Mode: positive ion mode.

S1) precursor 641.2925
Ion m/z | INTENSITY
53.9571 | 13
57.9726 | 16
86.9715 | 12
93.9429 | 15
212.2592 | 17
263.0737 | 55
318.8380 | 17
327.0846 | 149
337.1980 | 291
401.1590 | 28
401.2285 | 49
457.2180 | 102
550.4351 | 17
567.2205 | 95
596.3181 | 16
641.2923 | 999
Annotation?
Best ion formula, uncertain: C33H46NaO11+. Confidence 0.67. Elutes at 7.2 min.
Assigned peaks: 641.2923 = C33H46NaO11+ precursor | 567.2205 = C29H36NaO10+ (C4H10O lost) | 457.2180 = C24H34NaO7+ (C9H12O4 lost) | 401.2285 = C22H34NaO5+ | 337.1980 = C17H30NaO5+ | 327.0846 = C16H16NaO6+ | 263.0737 = C8H16NaO8+

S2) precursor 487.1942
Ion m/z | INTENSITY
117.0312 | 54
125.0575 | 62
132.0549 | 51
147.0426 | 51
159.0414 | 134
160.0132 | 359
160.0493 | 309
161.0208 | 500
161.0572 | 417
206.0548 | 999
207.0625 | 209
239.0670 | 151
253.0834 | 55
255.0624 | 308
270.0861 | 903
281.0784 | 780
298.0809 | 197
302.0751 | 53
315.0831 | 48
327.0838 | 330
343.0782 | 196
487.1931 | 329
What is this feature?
Ion C24H32NaO9+, likely [M+Na]+ of C24H32O9; structure open. Confidence 0.80. Elutes at 7.3 min.
Assigned peaks: 487.1931 = C24H32NaO9+ precursor | 343.0782 = C16H16NaO7+ (C8H16O2 lost) | 327.0838 = C16H16NaO6+ (C8H16O3 lost) | 315.0831 = C15H16NaO6+ (C9H16O3 lost) | 298.0809 = C15H15NaO5+• | 281.0784 = C15H14NaO4+ | 270.0861 = C14H15NaO4+• | 255.0624 = C13H12NaO4+ | 253.0834 = C14H14NaO3+ | 239.0670 = C13H12NaO3+ | 207.0625 = C9H12NaO4+ | 206.0548 = C9H11NaO4+• | 161.0572 = C8H10NaO2+ | 161.0208 = C7H6NaO3+ | 160.0493 = C8H9NaO2+• | 160.0132 = C7H5NaO3+• | 159.0414 = C8H8NaO2+ | 147.0426 = C7H8NaO2+ | 125.0575 = C5H10NaO2+ | 117.0312 = C6H6NaO+

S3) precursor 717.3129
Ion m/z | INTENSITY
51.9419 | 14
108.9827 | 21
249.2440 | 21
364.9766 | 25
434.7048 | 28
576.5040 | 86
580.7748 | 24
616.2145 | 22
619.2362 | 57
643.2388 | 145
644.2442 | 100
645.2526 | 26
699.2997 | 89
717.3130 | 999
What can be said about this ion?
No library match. Formula candidates: C37H49O14+, score 0.74. If right, neutral C37H48O14, [M+H]+. Assuming C37H49O14+: peaks explained: 699.2997 C37H47O13+, 645.2526 C33H41O13+, 643.2388 C33H39O13+, 619.2362 C31H39O13+. Elutes at 7.3 min.

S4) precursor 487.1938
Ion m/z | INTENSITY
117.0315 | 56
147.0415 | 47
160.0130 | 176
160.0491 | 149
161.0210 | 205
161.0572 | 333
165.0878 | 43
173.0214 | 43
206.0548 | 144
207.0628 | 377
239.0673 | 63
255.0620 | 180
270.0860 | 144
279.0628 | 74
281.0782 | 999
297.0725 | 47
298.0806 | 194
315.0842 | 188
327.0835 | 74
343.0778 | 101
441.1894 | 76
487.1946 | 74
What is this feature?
Ion C24H32NaO9+, likely [M+Na]+ of C24H32O9; structure open. Confidence 0.79. Elutes at 7.3 min.
Assigned peaks: 487.1946 = C24H32NaO9+ precursor | 441.1894 = C23H30NaO7+ (CH2O2 lost) | 343.0778 = C16H16NaO7+ (C8H16O2 lost) | 327.0835 = C16H16NaO6+ (C8H16O3 lost) | 315.0842 = C15H16NaO6+ (C9H16O3 lost) | 298.0806 = C15H15NaO5+• | 297.0725 = C15H14NaO5+ (C9H18O4 lost) | 281.0782 = C15H14NaO4+ | 279.0628 = C15H12NaO4+ | 270.0860 = C14H15NaO4+• | 255.0620 = C13H12NaO4+ | 239.0673 = C13H12NaO3+ | 207.0628 = C9H12NaO4+ | 206.0548 = C9H11NaO4+• | 173.0214 = C8H6NaO3+ | 165.0878 = C8H14NaO2+ | 161.0572 = C8H10NaO2+ | 161.0210 = C7H6NaO3+ | 160.0491 = C8H9NaO2+• | 160.0130 = C7H5NaO3+• | 147.0415 = C7H8NaO2+ | 117.0315 = C6H6NaO+

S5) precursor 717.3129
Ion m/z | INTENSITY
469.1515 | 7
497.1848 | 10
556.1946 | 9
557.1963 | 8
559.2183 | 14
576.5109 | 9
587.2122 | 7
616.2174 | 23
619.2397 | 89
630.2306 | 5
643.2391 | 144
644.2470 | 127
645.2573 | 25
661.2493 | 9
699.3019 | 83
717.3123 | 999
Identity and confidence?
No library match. Formula candidates: C37H49O14+, score 0.67; C39H49N4O5S2+, score 0.19. If right, neutral C37H48O14, [M+H]+. Assuming C37H49O14+: peaks explained: 699.3019 C37H47O13+, 661.2493 C33H41O14+, 645.2573 C33H41O13+, 643.2391 C33H39O13+, 619.2397 C31H39O13+, 587.2122 C30H35O12+, 559.2183 C29H35O11+, 497.1848 C20H33O14+, 469.1515 C25H25O9+. Precursor loses H2O to 699.3019. Elutes at 7.3 min.

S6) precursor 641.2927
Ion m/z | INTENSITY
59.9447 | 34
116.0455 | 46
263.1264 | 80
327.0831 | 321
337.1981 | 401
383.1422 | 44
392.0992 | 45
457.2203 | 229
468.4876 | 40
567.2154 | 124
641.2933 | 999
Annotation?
Ion C33H46NaO11+, likely [M+Na]+ of C33H46O11; structure open. Confidence 0.75. Elutes at 7.3 min.
Assigned peaks: 641.2933 = C33H46NaO11+ precursor | 337.1981 = C17H30NaO5+ | 327.0831 = C16H16NaO6+ | 263.1264 = C13H20NaO4+

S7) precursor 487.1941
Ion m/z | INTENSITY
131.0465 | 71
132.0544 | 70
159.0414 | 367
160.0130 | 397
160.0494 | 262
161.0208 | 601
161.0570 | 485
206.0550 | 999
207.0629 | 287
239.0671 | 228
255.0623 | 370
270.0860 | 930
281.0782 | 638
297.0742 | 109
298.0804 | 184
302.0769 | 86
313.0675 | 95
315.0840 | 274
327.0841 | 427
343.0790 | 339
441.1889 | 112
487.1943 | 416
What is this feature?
Ion C24H32NaO9+, likely [M+Na]+ of C24H32O9; structure open. Confidence 0.80. Elutes at 7.2 min.
Assigned peaks: 487.1943 = C24H32NaO9+ precursor | 441.1889 = C23H30NaO7+ (CH2O2 lost) | 343.0790 = C16H16NaO7+ (C8H16O2 lost) | 327.0841 = C16H16NaO6+ (C8H16O3 lost) | 315.0840 = C15H16NaO6+ (C9H16O3 lost) | 313.0675 = C15H14NaO6+ (C9H18O3 lost) | 298.0804 = C15H15NaO5+• | 297.0742 = C15H14NaO5+ (C9H18O4 lost) | 281.0782 = C15H14NaO4+ | 270.0860 = C14H15NaO4+• | 255.0623 = C13H12NaO4+ | 239.0671 = C13H12NaO3+ | 207.0629 = C9H12NaO4+ | 206.0550 = C9H11NaO4+• | 161.0570 = C8H10NaO2+ | 161.0208 = C7H6NaO3+ | 160.0494 = C8H9NaO2+• | 160.0130 = C7H5NaO3+• | 159.0414 = C8H8NaO2+ | 131.0465 = C7H8NaO+

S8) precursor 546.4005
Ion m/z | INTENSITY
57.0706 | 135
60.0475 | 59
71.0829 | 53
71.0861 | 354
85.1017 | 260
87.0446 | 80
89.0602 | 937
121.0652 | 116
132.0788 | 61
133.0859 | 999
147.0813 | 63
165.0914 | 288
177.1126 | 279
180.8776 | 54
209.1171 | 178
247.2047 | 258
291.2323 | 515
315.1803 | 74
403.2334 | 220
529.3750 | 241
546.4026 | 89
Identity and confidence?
[M+NH4]+ of C29H52O8; a weak lead is CCCCCCCCCc1ccc(OCCOCCOCCOCCOCCOCCOCCO)cc1 or something close to it. Class: Benzene and substituted derivatives. Confidence 0.52. Elutes at 7.3 min.
Chance of each structure for C29H52O8 [M+NH4]+: CCCCCCCCCc1ccc(OCCOCCOCCOCCOCCOCCOCCO)cc1 (22%) | CCCCCCC(C)(C)c1ccc(OCCOCCOCCOCCOCCOCCOCCO)cc1 (18%) | not listed (60%)
Assigned peaks: 546.4026 = C29H56NO8+ precursor | 529.3750 = C29H53O8+ (NH3 lost) | 403.2334 = C20H35O8+ (C9H21N lost) | 315.1803 = C16H27O6+ | 291.2323 = C19H31O2+ | 247.2047 = C17H27O+ | 209.1171 = C12H17O3+ | 165.0914 = C10H13O2+ | 147.0813 = C10H11O+ | 121.0652 = C8H9O+ | 87.0446 = C4H7O2+ | 85.1017 = C6H13+ | 71.0861 = C5H11+ | 57.0706 = C4H9+

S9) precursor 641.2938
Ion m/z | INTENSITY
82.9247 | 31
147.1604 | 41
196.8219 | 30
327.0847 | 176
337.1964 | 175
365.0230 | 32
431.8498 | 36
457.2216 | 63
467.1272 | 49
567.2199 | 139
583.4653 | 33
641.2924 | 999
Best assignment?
Ion C33H46NaO11+, likely [M+Na]+ of C33H46O11; structure open. Confidence 0.72. Elutes at 7.3 min.
Assigned peaks: 641.2924 = C33H46NaO11+ precursor | 567.2199 = C29H36NaO10+ (C4H10O lost) | 337.1964 = C26H25+ | 327.0847 = C16H16NaO6+

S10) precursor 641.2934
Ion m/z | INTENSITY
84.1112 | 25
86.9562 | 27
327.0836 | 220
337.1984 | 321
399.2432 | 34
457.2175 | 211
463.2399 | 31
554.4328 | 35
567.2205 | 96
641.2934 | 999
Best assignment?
Ion C33H46NaO11+, likely [M+Na]+ of C33H46O11; structure open. Confidence 0.76. Elutes at 7.3 min.
Assigned peaks: 641.2934 = C33H46NaO11+ precursor | 567.2205 = C29H36NaO10+ (C4H10O lost) | 337.1984 = C17H30NaO5+ | 327.0836 = C16H16NaO6+

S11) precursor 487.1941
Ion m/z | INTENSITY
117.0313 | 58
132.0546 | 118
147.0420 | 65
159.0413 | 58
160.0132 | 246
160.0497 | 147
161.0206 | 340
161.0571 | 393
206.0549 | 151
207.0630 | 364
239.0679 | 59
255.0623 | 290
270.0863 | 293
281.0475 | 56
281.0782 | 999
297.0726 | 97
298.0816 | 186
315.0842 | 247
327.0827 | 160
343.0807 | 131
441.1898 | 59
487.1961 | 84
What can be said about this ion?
Ion C24H32NaO9+, likely [M+Na]+ of C24H32O9; structure open. Confidence 0.80. Elutes at 7.3 min.
Assigned peaks: 487.1961 = C24H32NaO9+ precursor | 441.1898 = C23H30NaO7+ (CH2O2 lost) | 343.0807 = C16H16NaO7+ (C8H16O2 lost) | 327.0827 = C16H16NaO6+ (C8H16O3 lost) | 315.0842 = C15H16NaO6+ (C9H16O3 lost) | 298.0816 = C15H15NaO5+• | 297.0726 = C15H14NaO5+ (C9H18O4 lost) | 281.0782 = C15H14NaO4+ | 270.0863 = C14H15NaO4+• | 255.0623 = C13H12NaO4+ | 239.0679 = C13H12NaO3+ | 207.0630 = C9H12NaO4+ | 206.0549 = C9H11NaO4+• | 161.0571 = C8H10NaO2+ | 161.0206 = C7H6NaO3+ | 160.0497 = C8H9NaO2+• | 160.0132 = C7H5NaO3+• | 159.0413 = C8H8NaO2+ | 147.0420 = C7H8NaO2+ | 117.0313 = C6H6NaO+

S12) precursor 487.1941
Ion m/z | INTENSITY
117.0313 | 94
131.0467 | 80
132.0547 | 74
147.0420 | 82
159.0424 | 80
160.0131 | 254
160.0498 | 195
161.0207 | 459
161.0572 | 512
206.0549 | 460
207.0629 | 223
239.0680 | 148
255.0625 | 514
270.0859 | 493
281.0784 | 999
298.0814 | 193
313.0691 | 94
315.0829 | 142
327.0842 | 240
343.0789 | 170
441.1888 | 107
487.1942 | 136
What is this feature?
Ion C24H32NaO9+, likely [M+Na]+ of C24H32O9; structure open. Confidence 0.80. Elutes at 7.3 min.
Assigned peaks: 487.1942 = C24H32NaO9+ precursor | 441.1888 = C23H30NaO7+ (CH2O2 lost) | 343.0789 = C16H16NaO7+ (C8H16O2 lost) | 327.0842 = C16H16NaO6+ (C8H16O3 lost) | 315.0829 = C15H16NaO6+ (C9H16O3 lost) | 313.0691 = C15H14NaO6+ (C9H18O3 lost) | 298.0814 = C15H15NaO5+• | 281.0784 = C15H14NaO4+ | 270.0859 = C14H15NaO4+• | 255.0625 = C13H12NaO4+ | 239.0680 = C13H12NaO3+ | 207.0629 = C9H12NaO4+ | 206.0549 = C9H11NaO4+• | 161.0572 = C8H10NaO2+ | 161.0207 = C7H6NaO3+ | 160.0498 = C8H9NaO2+• | 160.0131 = C7H5NaO3+• | 159.0424 = C8H8NaO2+ | 147.0420 = C7H8NaO2+ | 131.0467 = C7H8NaO+ | 117.0313 = C6H6NaO+

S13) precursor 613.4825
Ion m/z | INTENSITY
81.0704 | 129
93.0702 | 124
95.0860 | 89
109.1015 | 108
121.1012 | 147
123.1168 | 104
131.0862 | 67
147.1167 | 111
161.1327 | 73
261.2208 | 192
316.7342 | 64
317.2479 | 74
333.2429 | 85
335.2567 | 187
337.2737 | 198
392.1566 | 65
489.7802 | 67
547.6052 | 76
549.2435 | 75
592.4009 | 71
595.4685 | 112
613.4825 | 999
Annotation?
Ion C39H65O5+, likely [M+H]+ of C39H64O5; structure open. Class: Glycerolipids. Confidence 0.82. Elutes at 7.3 min.
Assigned peaks: 613.4825 = C39H65O5+ precursor | 337.2737 = C21H37O3+ | 335.2567 = C21H35O3+ | 333.2429 = C21H33O3+ | 317.2479 = C21H33O2+ | 261.2208 = C18H29O+ | 161.1327 = C12H17+ | 147.1167 = C11H15+ | 131.0862 = C10H11+ | 123.1168 = C9H15+ | 121.1012 = C9H13+ | 109.1015 = C8H13+ | 95.0860 = C7H11+ | 93.0702 = C7H9+ | 81.0704 = C6H9+

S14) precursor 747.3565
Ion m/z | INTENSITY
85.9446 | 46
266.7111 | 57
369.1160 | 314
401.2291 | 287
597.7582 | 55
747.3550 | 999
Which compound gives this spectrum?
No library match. Formula candidates: C37H56NaO14+, score 0.12; C34H60KO15+, score 0.08. Elutes at 7.2 min.

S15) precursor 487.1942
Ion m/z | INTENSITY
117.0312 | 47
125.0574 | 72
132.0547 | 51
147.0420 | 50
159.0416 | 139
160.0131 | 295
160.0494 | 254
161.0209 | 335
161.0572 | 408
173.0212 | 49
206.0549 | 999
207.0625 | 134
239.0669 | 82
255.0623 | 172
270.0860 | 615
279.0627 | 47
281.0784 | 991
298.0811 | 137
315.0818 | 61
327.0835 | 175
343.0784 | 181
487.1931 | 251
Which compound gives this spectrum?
Ion C24H32NaO9+, likely [M+Na]+ of C24H32O9; structure open. Confidence 0.80. Elutes at 7.3 min.
Assigned peaks: 487.1931 = C24H32NaO9+ precursor | 343.0784 = C16H16NaO7+ (C8H16O2 lost) | 327.0835 = C16H16NaO6+ (C8H16O3 lost) | 298.0811 = C15H15NaO5+• | 281.0784 = C15H14NaO4+ | 279.0627 = C15H12NaO4+ | 270.0860 = C14H15NaO4+• | 255.0623 = C13H12NaO4+ | 239.0669 = C13H12NaO3+ | 207.0625 = C9H12NaO4+ | 206.0549 = C9H11NaO4+• | 173.0212 = C8H6NaO3+ | 161.0572 = C8H10NaO2+ | 161.0209 = C7H6NaO3+ | 160.0494 = C8H9NaO2+• | 160.0131 = C7H5NaO3+• | 159.0416 = C8H8NaO2+ | 147.0420 = C7H8NaO2+ | 125.0574 = C5H10NaO2+ | 117.0312 = C6H6NaO+

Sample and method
Source: Vitex agnus-castus
MS platform: Orbitrap Fusion
Material: leaf
Setting: botanical garden, adult live plants
Dataset: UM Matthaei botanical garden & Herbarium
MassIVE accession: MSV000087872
